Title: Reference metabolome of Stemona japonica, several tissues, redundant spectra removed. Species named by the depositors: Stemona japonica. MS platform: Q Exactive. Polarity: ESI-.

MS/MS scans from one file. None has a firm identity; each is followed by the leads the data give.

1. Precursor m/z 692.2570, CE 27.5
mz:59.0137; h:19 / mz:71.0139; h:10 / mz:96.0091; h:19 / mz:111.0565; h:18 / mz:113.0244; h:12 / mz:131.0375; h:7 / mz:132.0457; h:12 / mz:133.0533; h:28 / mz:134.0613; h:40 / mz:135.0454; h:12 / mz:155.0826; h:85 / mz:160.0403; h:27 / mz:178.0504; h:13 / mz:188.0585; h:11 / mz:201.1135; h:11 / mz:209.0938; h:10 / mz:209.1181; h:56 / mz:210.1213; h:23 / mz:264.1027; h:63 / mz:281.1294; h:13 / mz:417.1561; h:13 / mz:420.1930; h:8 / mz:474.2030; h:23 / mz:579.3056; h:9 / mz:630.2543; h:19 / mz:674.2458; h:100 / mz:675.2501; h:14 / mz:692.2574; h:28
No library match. Formula candidates: C36H32F2N9O4- (100% of fragment height); C34H38N5O11- (96% of fragment height). If right, neutral C36H33F2N9O4, [M-H]-. Assuming C36H32F2N9O4-: fragments: 674.2458 C36H30F2N9O3-, 630.2543 C35H30F2N9O-, 417.1561 C23H21N4O4-, 209.1181 C12H17O3-, 201.1135 C10H17O4-, 160.0403 C9H6NO2-, 155.0826 C7H11N2O2-, 134.0613 C8H8NO-, 132.0457 C8H6NO-, 113.0244 C5H5O3-, 111.0565 C5H7N2O-, 96.0091 C4H2NO2-, 71.0139 C3H3O2-, 59.0137 C2H3O2-. Neutral losses: H2O to 674.2458.

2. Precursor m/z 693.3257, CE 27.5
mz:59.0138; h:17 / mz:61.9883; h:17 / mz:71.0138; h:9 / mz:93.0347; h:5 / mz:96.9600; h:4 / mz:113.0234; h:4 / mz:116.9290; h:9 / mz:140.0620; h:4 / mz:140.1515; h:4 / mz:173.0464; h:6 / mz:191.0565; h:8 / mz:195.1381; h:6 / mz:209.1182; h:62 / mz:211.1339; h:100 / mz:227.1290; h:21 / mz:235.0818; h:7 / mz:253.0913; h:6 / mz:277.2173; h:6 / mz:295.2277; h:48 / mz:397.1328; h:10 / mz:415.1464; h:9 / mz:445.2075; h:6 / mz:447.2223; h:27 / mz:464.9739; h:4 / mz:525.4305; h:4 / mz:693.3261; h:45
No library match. Formula: undetermined. By mass alone: 93.0347 C6H5O-, 71.0138 C3H3O2-, 59.0138 C2H3O2-.

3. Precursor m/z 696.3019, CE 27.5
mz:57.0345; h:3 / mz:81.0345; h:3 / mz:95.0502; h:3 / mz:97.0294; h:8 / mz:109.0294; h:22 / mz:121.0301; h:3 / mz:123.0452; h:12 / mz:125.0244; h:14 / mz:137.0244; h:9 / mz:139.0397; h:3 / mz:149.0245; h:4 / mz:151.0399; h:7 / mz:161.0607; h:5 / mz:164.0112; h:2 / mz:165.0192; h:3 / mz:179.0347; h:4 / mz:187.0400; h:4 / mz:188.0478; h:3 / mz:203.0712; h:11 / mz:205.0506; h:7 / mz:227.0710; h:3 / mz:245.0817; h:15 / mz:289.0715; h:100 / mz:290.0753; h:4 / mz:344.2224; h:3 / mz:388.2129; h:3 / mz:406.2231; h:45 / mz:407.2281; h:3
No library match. Formula candidates: C37H46NO12- (97% of fragment height). If right, neutral C37H47NO12, [M-H]-. Assuming C37H46NO12-: fragment formulas: 406.2231 C22H32NO6-, 289.0715 C15H13O6-, 245.0817 C14H13O4-, 205.0506 C11H9O4-, 203.0712 C12H11O3-, 179.0347 C9H7O4-, 161.0607 C10H9O2-, 151.0399 C8H7O3-, 137.0244 C7H5O3-, 125.0244 C6H5O3-, 123.0452 C7H7O2-, 109.0294 C6H5O2-, 97.0294 C5H5O2-.

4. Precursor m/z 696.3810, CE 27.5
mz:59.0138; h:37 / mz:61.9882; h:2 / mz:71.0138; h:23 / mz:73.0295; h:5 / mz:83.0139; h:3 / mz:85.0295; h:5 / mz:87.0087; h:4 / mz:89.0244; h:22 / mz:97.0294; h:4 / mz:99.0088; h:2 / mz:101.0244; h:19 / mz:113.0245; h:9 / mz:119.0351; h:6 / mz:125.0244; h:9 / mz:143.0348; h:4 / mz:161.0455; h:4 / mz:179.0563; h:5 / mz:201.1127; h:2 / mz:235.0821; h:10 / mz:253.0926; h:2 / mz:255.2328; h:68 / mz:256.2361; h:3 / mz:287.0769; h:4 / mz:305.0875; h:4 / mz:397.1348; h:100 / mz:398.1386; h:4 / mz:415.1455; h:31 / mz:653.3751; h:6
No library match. Formula: undetermined. By mass alone: 125.0244 C6H5O3-, 119.0351 C4H7O4-, 113.0245 C5H5O3-, 101.0244 C4H5O3-, 89.0244 C3H5O3-, 73.0295 C3H5O2-, 71.0138 C3H3O2-, 59.0138 C2H3O2-. Often a marker: 89.0244 (lactate); isomers are possible.

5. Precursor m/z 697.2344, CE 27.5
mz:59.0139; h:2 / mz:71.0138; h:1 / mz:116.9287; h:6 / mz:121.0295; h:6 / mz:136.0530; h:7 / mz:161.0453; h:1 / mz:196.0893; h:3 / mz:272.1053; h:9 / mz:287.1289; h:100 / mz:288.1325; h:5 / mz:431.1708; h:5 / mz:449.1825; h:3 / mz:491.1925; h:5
Likely formula C32H42O17 ([M-H]-, ion C32H41O17-). (p = 0.85).
Peaks:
491.1925 = C25H31O10-
431.1708 = C23H27O8-
287.1289 = C17H19O4-
121.0295 = C7H5O2-

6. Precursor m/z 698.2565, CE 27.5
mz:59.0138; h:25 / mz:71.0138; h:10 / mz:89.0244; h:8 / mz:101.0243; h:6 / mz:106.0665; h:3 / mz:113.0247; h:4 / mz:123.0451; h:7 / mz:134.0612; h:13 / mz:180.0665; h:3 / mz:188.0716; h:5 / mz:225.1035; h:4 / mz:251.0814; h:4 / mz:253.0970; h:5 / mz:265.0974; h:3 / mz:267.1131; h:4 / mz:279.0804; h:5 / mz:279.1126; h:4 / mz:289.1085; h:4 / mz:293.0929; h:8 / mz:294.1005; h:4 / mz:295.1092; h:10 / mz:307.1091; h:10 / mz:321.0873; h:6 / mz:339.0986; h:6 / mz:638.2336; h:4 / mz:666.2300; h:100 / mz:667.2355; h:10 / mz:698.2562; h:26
Likely formula C34H41N3O13 ([M-H]-, ion C34H40N3O13-). (p = 0.77).
Peaks:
698.2562 = precursor
666.2300 = C33H36N3O12-
339.0986 = C18H15N2O5-
321.0873 = C18H13N2O4-
307.1091 = C18H15N2O3-
295.1092 = C17H15N2O3-
293.0929 = C17H13N2O3-
267.1131 = C16H15N2O2-
225.1035 = C14H13N2O-
188.0716 = C11H10NO2-
134.0612 = C8H8NO-
123.0451 = C7H7O2-
113.0247 = C5H5O3-
101.0243 = C4H5O3-
89.0244 = C3H5O3-
71.0138 = C3H3O2-
59.0138 = C2H3O2-

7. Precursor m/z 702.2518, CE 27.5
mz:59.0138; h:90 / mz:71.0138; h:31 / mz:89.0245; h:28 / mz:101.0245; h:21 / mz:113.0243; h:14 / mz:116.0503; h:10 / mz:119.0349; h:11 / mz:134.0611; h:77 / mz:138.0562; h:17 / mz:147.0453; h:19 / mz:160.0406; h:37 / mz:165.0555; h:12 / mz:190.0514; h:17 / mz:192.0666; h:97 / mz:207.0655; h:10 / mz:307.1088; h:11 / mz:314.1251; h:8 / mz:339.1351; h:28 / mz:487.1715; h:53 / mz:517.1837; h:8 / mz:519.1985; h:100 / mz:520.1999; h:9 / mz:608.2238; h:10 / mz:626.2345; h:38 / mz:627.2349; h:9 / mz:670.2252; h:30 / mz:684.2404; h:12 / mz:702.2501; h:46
Likely formula C33H41N3O14 ([M-H]-, ion C33H40N3O14-). (p = 0.79).
Peaks:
702.2501 = precursor
684.2404 = C33H38N3O13-
670.2252 = C32H36N3O13-
626.2345 = C31H36N3O11-
608.2238 = C31H34N3O10-
519.1985 = C25H31N2O10-
517.1837 = C25H29N2O10-
487.1715 = C24H27N2O9-
339.1351 = C19H19N2O4-
314.1251 = C14H20NO7-
307.1088 = C18H15N2O3-
207.0655 = C11H11O4-
192.0666 = C10H10NO3-
190.0514 = C10H8NO3-
165.0555 = C9H9O3-
160.0406 = C9H6NO2-
147.0453 = C9H7O2-
138.0562 = C7H8NO2-
134.0611 = C8H8NO-
119.0349 = C4H7O4-
116.0503 = C8H6N-
113.0243 = C5H5O3-
101.0245 = C4H5O3-
89.0245 = C3H5O3-
71.0138 = C3H3O2-
59.0138 = C2H3O2-

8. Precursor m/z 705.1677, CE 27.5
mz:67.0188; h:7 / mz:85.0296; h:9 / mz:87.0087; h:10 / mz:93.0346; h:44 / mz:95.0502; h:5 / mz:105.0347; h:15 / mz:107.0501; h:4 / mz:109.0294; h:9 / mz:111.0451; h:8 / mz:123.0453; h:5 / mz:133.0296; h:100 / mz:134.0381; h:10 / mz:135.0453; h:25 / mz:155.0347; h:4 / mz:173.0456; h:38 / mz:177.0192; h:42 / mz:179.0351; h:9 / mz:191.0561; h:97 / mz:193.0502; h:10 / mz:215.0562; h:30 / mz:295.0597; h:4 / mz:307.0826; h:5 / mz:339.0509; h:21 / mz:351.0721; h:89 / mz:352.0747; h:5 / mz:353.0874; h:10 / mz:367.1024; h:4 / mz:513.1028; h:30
Tentatively O=C(C=Cc1cc(O)c2c(c1)C(c1ccc(O)c(O)c1)C(C(=O)OC1CC(O)(C(=O)O)CC(O)C1O)O2)OC1CC(O)(C(=O)O)CC(O)C1O or a related isomer (C32H34O18, [M-H]-). (p = 0.50).
Peaks:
513.1028 = C25H21O12-
367.1024 = C17H19O9-
353.0874 = C16H17O9-
351.0721 = C16H15O9-
339.0509 = C18H11O7-
307.0826 = C15H15O7-
215.0562 = C9H11O6-
193.0502 = C10H9O4-
191.0561 = C7H11O6-
179.0351 = C9H7O4-
177.0192 = C9H5O4-
173.0456 = C7H9O5-
135.0453 = C8H7O2-
133.0296 = C8H5O2-
123.0453 = C7H7O2-
111.0451 = C6H7O2-
109.0294 = C6H5O2-
105.0347 = C7H5O-
95.0502 = C6H7O-
93.0346 = C6H5O-
87.0087 = C3H3O3-
85.0296 = C4H5O2-
67.0188 = C4H3O-

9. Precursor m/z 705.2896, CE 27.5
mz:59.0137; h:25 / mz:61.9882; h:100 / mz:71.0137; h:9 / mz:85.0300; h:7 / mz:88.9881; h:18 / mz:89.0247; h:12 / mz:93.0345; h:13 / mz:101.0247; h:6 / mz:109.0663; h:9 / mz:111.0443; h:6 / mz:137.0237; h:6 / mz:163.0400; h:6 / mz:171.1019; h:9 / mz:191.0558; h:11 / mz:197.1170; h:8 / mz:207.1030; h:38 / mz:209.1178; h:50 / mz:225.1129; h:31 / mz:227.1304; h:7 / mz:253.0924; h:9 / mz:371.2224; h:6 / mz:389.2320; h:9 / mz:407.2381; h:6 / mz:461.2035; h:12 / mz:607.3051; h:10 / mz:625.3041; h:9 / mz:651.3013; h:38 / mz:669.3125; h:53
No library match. Formula: undetermined. Neutral losses: HCl to 669.3125. By mass alone: 109.0663 C7H9O-, 101.0247 C4H5O3-, 93.0345 C6H5O-, 89.0247 C3H5O3-, 85.0300 C4H5O2-, 71.0137 C3H3O2-, 59.0137 C2H3O2-.

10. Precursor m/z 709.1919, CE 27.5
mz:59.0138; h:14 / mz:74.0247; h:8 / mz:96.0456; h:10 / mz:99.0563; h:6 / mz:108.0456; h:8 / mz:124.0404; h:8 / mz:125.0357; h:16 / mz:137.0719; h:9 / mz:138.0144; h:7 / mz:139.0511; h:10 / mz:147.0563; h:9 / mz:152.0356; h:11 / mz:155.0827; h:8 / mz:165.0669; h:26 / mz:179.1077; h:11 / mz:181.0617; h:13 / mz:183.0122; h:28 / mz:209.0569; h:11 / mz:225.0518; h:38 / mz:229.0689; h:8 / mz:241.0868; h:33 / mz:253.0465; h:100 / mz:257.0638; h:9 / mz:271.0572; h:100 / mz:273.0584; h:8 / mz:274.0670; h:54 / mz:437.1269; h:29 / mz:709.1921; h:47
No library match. Formula: undetermined. By mass alone: 155.0827 C7H11N2O2-, 139.0511 C6H7N2O2-, 137.0719 C7H9N2O-, 125.0357 C5H5N2O2-, 124.0404 C6H6NO2-, 108.0456 C6H6NO-, 99.0563 C4H7N2O-, 96.0456 C5H6NO-, 74.0247 C2H4NO2-, 59.0138 C2H3O2-.

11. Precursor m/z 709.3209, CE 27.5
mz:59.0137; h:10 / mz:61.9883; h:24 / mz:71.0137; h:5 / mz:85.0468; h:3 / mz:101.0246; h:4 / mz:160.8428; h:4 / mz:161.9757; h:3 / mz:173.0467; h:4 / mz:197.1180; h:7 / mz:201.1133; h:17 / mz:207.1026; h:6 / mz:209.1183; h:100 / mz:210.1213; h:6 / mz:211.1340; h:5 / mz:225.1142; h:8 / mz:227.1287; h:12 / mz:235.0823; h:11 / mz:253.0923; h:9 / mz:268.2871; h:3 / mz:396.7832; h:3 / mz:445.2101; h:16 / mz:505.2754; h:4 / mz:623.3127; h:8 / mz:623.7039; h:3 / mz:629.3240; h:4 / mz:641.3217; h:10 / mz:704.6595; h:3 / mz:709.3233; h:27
Tentative composition C33H54ClO14-. (p = 0.68).
Peaks:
709.3233 = precursor
253.0923 = C9H17O8-
235.0823 = C9H15O7-
227.1287 = C12H19O4-
225.1142 = C12H17O4-
211.1340 = C12H19O3-
209.1183 = C12H17O3-
207.1026 = C12H15O3-
201.1133 = C10H17O4-
197.1180 = C11H17O3-
101.0246 = C4H5O3-
71.0137 = C3H3O2-
59.0137 = C2H3O2-

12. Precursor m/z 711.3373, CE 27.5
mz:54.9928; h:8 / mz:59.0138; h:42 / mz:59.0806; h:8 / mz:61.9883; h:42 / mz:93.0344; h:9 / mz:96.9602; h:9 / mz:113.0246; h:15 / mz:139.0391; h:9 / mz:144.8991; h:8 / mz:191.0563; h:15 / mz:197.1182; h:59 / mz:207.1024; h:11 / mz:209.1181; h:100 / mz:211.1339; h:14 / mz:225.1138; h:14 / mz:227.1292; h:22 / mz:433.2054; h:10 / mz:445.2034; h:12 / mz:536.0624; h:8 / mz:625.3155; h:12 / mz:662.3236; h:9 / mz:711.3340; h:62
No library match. Formula: undetermined. By mass alone: 113.0246 C5H5O3-, 93.0344 C6H5O-, 59.0138 C2H3O2-. Often a marker: 113.0246 (hexuronic acid or hexose fragment); isomers are possible.

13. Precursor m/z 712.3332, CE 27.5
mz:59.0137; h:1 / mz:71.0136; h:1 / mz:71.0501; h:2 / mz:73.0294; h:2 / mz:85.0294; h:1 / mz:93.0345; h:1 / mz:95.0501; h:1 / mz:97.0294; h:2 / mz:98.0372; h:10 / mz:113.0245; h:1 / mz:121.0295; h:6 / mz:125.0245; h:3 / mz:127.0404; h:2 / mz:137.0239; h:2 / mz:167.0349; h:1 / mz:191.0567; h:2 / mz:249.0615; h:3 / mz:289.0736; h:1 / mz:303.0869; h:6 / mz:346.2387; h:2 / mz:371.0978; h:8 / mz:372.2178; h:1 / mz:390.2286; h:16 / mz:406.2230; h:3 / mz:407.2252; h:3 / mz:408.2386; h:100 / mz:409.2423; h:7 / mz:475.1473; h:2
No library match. Formula candidates: C38H50NO12- (97% of fragment height). If right, neutral C38H51NO12, [M-H]-. Assuming C38H50NO12-: assigned ions: 408.2386 C22H34NO6-, 390.2286 C22H32NO5-, 371.0978 C16H19O10-, 303.0869 C16H15O6-, 121.0295 C7H5O2-.

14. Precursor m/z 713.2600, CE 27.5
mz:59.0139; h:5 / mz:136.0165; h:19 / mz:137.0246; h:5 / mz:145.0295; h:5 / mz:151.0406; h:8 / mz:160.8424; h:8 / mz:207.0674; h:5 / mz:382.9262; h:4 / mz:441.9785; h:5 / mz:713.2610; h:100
Tentative composition C40H41O12-. (p = 0.51).
Peaks:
713.2610 = precursor
151.0406 = C8H7O3-
145.0295 = C9H5O2-
137.0246 = C7H5O3-
136.0165 = C7H4O3-•
59.0139 = C2H3O2-
Chance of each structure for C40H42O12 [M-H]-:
COc1cc(C2OCC3C(c4cc(OC)c(O)c(-c5cc(C6OCC7C(c8ccc(O)c(OC)c8)OCC67)cc(OC)c5O)c4)OCC23)ccc1O, p=0.46
none of these, p=0.54

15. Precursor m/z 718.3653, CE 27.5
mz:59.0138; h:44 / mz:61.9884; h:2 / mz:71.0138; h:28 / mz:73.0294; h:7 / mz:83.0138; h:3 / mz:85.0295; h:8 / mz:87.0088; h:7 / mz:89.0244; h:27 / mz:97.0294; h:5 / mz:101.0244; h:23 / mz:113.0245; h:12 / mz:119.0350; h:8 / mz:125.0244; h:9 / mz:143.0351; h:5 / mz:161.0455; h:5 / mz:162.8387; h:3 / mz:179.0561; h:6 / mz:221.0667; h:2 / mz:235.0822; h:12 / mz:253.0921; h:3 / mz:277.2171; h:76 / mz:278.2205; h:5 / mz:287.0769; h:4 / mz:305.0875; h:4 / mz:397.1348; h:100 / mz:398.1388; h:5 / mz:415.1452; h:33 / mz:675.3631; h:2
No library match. Formula candidates: C34H56NO15- (95% of fragment height). Assuming C34H56NO15-: fragments: 415.1452 C15H27O13-, 397.1348 C15H25O12-, 305.0875 C12H17O9-, 287.0769 C12H15O8-, 277.2171 C18H29O2-, 235.0822 C9H15O7-, 179.0561 C6H11O6-, 161.0455 C6H9O5-, 143.0351 C6H7O4-, 125.0244 C6H5O3-, 119.0350 C4H7O4-, 113.0245 C5H5O3-, 101.0244 C4H5O3-, 97.0294 C5H5O2-, 89.0244 C3H5O3-, 87.0088 C3H3O3-, 85.0295 C4H5O2-, 73.0294 C3H5O2-, 71.0138 C3H3O2-, 59.0138 C2H3O2-.

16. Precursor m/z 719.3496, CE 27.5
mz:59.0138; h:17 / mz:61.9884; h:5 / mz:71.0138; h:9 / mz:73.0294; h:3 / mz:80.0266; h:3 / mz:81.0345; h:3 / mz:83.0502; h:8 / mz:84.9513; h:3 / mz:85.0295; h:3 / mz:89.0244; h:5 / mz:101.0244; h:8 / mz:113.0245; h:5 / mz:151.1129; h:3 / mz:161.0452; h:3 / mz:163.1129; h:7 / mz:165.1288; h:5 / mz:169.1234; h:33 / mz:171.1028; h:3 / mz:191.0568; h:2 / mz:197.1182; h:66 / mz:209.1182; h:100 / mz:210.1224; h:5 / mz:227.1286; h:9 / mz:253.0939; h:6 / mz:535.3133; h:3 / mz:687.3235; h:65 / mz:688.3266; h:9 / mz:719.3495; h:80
Tentative composition C34H55O16-. (p = 0.59).
Peaks:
719.3495 = precursor
687.3235 = C33H51O15-
253.0939 = C9H17O8-
227.1286 = C12H19O4-
209.1182 = C12H17O3-
197.1182 = C11H17O3-
169.1234 = C10H17O2-
165.1288 = C11H17O-
163.1129 = C11H15O-
113.0245 = C5H5O3-
101.0244 = C4H5O3-
89.0244 = C3H5O3-
83.0502 = C5H7O-
71.0138 = C3H3O2-
59.0138 = C2H3O2-

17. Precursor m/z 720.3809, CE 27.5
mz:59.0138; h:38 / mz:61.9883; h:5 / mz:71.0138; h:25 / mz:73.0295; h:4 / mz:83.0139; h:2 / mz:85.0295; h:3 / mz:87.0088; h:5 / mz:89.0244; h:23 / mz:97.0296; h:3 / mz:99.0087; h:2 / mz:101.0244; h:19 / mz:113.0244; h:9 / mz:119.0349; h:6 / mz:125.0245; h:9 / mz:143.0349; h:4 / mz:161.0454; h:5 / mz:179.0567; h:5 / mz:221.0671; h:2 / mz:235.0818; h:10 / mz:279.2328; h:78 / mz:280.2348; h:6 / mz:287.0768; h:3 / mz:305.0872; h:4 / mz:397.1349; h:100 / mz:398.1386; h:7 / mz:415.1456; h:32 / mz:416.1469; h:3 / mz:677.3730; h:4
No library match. Formula: undetermined. By mass alone: 125.0245 C6H5O3-, 119.0349 C4H7O4-, 113.0244 C5H5O3-, 101.0244 C4H5O3-, 89.0244 C3H5O3-, 71.0138 C3H3O2-, 59.0138 C2H3O2-. Often a marker: 89.0244 (lactate); isomers are possible.

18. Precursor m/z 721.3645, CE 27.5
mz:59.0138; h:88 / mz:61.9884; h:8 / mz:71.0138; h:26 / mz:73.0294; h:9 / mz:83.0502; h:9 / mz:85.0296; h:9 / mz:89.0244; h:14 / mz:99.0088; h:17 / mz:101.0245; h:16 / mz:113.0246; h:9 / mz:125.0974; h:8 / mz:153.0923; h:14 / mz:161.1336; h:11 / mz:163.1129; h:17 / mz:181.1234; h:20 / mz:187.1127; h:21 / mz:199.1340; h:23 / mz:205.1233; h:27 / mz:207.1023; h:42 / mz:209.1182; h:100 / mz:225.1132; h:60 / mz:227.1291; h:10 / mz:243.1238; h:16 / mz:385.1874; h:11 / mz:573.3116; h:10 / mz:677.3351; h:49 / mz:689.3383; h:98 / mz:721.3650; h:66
Likely formula C34H58O16 ([M-H]-, ion C34H57O16-). (p = 0.77).
Peaks:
721.3650 = precursor
689.3383 = C33H53O15-
573.3116 = C25H49O14-
385.1874 = C19H29O8-
243.1238 = C12H19O5-
227.1291 = C12H19O4-
225.1132 = C12H17O4-
209.1182 = C12H17O3-
207.1023 = C12H15O3-
205.1233 = C13H17O2-
199.1340 = C11H19O3-
187.1127 = C13H15O-
181.1234 = C11H17O2-
163.1129 = C11H15O-
161.1336 = C12H17-
153.0923 = C9H13O2-
125.0974 = C8H13O-
113.0246 = C5H5O3-
101.0245 = C4H5O3-
99.0088 = C4H3O3-
89.0244 = C3H5O3-
85.0296 = C4H5O2-
83.0502 = C5H7O-
73.0294 = C3H5O2-
71.0138 = C3H3O2-
59.0138 = C2H3O2-

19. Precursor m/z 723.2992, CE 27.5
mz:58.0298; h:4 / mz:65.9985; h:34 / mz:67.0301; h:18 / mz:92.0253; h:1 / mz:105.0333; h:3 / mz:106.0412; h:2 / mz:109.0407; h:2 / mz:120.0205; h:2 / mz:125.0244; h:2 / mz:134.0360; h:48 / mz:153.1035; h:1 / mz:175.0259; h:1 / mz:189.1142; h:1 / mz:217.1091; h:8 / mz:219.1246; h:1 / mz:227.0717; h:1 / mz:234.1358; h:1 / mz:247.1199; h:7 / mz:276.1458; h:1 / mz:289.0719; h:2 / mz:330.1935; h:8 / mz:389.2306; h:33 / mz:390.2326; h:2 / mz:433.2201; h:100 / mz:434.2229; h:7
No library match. Formula candidates: C35H43N6O11- (100% of fragment height). By mass alone: 67.0301 C3H3N2-.
